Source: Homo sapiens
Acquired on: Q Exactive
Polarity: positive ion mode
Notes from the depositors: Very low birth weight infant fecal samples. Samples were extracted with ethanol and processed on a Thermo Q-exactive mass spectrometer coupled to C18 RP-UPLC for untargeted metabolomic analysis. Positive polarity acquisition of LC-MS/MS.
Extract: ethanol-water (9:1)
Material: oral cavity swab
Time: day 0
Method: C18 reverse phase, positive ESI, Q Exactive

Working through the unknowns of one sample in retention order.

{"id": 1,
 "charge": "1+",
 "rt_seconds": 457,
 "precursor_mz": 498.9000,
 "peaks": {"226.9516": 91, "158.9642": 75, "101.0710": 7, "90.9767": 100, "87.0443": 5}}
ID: Probably not a sample metabolite as such: salt cluster ion, C7H3O10F6Na6+.

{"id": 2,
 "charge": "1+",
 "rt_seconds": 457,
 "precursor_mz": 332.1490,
 "peaks": {"150.0632": 10, "149.0598": [100, "C9H9O2+ (C9H13NO3 lost)"], "105.0334": [7, "C7H5O+"], "91.0542": [4, "C7H7+"]}}
ID: [M+NH4]+ of C18H18O5; probably Diethylene glycol dibenzoate, O=C(OCCOCCOC(=O)c1ccccc1)c1ccccc1 or a near isomer. Class: Benzene and substituted derivatives.
Chance of each structure for C18H18O5 [M+NH4]+: 49% Diethylene glycol dibenzoate, O=C(OCCOCCOC(=O)c1ccccc1)c1ccccc1; 51% none of these

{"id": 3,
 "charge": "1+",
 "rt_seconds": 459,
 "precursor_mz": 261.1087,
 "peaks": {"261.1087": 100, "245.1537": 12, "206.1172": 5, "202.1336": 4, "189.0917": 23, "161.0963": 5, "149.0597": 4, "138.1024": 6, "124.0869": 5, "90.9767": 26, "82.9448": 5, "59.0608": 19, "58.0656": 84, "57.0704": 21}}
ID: Likely inorganic or metal-containing ion. This scan alone may not settle the call.
